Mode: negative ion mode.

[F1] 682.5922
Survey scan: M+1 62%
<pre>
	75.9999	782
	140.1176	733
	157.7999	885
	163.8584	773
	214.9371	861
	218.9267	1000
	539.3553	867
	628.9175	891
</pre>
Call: Likely inorganic or metal-containing ion. Estimated probability 0.65. RT 1072 s. Energy setting: 25.

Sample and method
Instrument: Thermo Q Exactive Plus Orbitrap
Run type: pooled QC
Method: negative mode, reversed phase C18
Sample: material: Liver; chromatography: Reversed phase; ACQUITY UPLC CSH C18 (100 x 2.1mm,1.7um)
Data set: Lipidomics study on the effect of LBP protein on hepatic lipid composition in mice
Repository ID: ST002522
